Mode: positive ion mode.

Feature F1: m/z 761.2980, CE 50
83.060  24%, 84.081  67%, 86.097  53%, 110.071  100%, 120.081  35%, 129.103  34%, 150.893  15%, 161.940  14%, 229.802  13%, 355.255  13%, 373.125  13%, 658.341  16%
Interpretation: Low-mass fragments fit 120.081 C8H10N+, 110.071 C5H8N3+, 86.097 C5H12N+, 84.081 C5H10N+, 83.060 C4H7N2+. Formula: undetermined. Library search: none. The spectrum may be mixed. Retention 16.4 min.

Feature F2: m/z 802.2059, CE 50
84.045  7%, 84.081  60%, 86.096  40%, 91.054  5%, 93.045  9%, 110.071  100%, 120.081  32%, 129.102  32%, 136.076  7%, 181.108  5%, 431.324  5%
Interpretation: Low-mass fragments fit 136.076 C8H10NO+, 129.102 C6H13N2O+, 120.081 C8H10N+, 110.071 C5H8N3+, 93.045 C5H5N2+, 91.054 C7H7+, 86.096 C5H12N+, 84.081 C5H10N+, 84.045 C4H6NO+. Formula: undetermined. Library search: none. Retention 16.4 min.

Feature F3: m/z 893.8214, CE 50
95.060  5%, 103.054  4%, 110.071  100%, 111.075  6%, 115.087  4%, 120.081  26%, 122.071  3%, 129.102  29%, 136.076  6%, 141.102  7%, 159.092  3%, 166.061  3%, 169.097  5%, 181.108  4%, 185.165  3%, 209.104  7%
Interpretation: Low-mass fragments fit 141.102 C7H13N2O+, 136.076 C8H10NO+, 129.102 C6H13N2O+, 120.081 C8H10N+, 110.071 C5H8N3+. Formula: undetermined. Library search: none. The spectrum may be mixed. Retention 16.4 min.

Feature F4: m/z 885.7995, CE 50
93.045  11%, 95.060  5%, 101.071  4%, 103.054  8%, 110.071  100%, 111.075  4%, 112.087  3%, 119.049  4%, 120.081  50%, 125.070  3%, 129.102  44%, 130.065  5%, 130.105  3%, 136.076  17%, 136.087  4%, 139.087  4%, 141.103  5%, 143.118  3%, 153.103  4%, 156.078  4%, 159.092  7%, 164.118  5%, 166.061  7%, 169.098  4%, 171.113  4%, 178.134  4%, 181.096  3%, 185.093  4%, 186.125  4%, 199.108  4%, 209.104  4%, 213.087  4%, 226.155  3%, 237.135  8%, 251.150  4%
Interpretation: Low-mass fragments fit 159.092 C10H11N2+, 136.076 C8H10NO+, 129.102 C6H13N2O+, 120.081 C8H10N+, 110.071 C5H8N3+, 103.054 C8H7+, 93.045 C5H5N2+. Formula: undetermined. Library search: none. The spectrum may be mixed. Retention 16.4 min.

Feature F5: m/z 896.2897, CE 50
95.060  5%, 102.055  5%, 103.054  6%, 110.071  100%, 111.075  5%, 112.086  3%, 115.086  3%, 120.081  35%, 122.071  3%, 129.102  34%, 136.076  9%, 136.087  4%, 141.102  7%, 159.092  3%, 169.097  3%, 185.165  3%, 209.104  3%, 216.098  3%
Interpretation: Low-mass fragments fit 141.102 C7H13N2O+, 136.076 C8H10NO+, 129.102 C6H13N2O+, 120.081 C8H10N+, 110.071 C5H8N3+, 103.054 C8H7+, 102.055 C4H8NO2+. Formula: undetermined. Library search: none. Retention 16.4 min.

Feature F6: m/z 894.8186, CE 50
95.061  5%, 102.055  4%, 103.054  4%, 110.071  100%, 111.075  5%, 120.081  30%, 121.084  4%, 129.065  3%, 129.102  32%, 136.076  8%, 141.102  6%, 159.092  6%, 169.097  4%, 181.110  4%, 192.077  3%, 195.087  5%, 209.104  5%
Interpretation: Low-mass fragments fit 141.102 C7H13N2O+, 136.076 C8H10NO+, 129.102 C6H13N2O+, 120.081 C8H10N+, 110.071 C5H8N3+. Formula: undetermined. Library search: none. The spectrum may be mixed. Retention 16.4 min.

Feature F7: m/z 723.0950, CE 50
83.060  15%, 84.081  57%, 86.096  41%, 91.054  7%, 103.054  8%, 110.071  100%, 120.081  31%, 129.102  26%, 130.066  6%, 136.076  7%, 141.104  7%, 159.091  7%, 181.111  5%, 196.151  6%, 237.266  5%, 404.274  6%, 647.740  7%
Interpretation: Low-mass fragments fit 159.091 C10H11N2+, 129.102 C6H13N2O+, 120.081 C8H10N+, 110.071 C5H8N3+, 103.054 C8H7+, 91.054 C7H7+, 86.096 C5H12N+, 84.081 C5H10N+, 83.060 C4H7N2+. Formula: undetermined. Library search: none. The spectrum may be mixed. Retention 16.4 min.

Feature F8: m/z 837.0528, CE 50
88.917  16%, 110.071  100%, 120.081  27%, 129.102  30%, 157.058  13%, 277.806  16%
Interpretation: Low-mass fragments fit 129.102 C6H13N2O+, 120.081 C8H10N+, 110.071 C5H8N3+. Formula: undetermined. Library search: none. Retention 16.4 min.

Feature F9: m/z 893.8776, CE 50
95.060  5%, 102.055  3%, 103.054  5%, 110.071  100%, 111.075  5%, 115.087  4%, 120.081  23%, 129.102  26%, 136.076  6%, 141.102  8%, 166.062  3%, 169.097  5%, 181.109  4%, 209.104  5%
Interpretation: Low-mass fragments fit 169.097 C8H13N2O2+, 141.102 C7H13N2O+, 136.076 C8H10NO+, 129.102 C6H13N2O+, 120.081 C8H10N+, 110.071 C5H8N3+, 103.054 C8H7+. Formula: undetermined. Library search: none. Retention 16.5 min.

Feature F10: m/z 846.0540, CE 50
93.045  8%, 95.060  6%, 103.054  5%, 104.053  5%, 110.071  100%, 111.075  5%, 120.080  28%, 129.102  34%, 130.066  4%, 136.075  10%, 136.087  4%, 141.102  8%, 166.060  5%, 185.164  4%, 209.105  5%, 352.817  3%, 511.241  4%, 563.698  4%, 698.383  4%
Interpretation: Low-mass fragments fit 141.102 C7H13N2O+, 136.075 C8H10NO+, 129.102 C6H13N2O+, 120.080 C8H10N+, 110.071 C5H8N3+, 95.060 C5H7N2+, 93.045 C5H5N2+. Formula: undetermined. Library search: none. The spectrum may be mixed. Retention 16.5 min.

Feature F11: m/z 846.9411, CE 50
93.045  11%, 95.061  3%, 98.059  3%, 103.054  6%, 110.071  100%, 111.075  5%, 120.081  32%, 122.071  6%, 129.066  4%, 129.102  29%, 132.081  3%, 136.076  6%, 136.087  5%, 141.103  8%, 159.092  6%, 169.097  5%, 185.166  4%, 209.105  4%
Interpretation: Low-mass fragments fit 159.092 C10H11N2+, 136.076 C8H10NO+, 129.102 C6H13N2O+, 122.071 C6H8N3+, 120.081 C8H10N+, 110.071 C5H8N3+, 103.054 C8H7+, 93.045 C5H5N2+. Formula: undetermined. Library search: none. The spectrum may be mixed. Retention 16.5 min.

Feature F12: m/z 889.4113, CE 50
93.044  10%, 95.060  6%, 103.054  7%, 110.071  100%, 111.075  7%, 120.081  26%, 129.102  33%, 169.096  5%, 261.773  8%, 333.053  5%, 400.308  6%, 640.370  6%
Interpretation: Low-mass fragments fit 129.102 C6H13N2O+, 120.081 C8H10N+, 110.071 C5H8N3+, 103.054 C8H7+, 95.060 C5H7N2+, 93.044 C5H5N2+. Formula: undetermined. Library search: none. The spectrum may be mixed. Retention 16.5 min.

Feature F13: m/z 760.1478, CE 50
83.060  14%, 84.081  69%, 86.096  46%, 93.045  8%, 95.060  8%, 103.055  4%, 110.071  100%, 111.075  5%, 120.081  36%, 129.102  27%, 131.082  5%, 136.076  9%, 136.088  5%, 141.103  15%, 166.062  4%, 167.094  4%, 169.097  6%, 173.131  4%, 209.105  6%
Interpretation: Low-mass fragments fit 169.097 C8H13N2O2+, 141.103 C7H13N2O+, 129.102 C6H13N2O+, 120.081 C8H10N+, 110.071 C5H8N3+, 95.060 C5H7N2+, 93.045 C5H5N2+, 86.096 C5H12N+, 84.081 C5H10N+, 83.060 C4H7N2+. Formula: undetermined. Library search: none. The spectrum may be mixed. Retention 16.5 min.

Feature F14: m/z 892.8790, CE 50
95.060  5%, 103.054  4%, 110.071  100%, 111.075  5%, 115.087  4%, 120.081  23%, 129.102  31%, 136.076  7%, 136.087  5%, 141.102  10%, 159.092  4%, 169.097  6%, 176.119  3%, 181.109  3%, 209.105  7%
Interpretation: Low-mass fragments fit 169.097 C8H13N2O2+, 141.102 C7H13N2O+, 136.087 C7H10N3+, 136.076 C8H10NO+, 129.102 C6H13N2O+, 120.081 C8H10N+, 110.071 C5H8N3+, 95.060 C5H7N2+. Formula: undetermined. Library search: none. The spectrum may be mixed. Retention 16.5 min.

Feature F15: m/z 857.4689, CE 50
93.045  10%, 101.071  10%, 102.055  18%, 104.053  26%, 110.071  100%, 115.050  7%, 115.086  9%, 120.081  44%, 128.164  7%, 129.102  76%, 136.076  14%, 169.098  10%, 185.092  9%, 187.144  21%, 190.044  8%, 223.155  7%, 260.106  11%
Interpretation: Low-mass fragments fit 136.076 C8H10NO+, 129.102 C6H13N2O+, 120.081 C8H10N+, 115.086 C5H11N2O+, 115.050 C4H7N2O2+, 110.071 C5H8N3+, 102.055 C4H8NO2+, 101.071 C4H9N2O+, 93.045 C5H5N2+. Formula: undetermined. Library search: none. The spectrum may be mixed. Retention 16.5 min.

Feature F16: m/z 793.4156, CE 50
94.461  46%, 110.071  100% [C5H8N3+], 131.033  48%, 395.060  47%
Interpretation: Tentative composition C46H57N4O8+. Retention 16.5 min.

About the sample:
Source: Homo sapiens (uninfected)
Instrument: Thermo Orbitrap Exploris 240
Dose: 41 µM
Time: 8 h
Material: red blood cells
Health: uninfected
Sample: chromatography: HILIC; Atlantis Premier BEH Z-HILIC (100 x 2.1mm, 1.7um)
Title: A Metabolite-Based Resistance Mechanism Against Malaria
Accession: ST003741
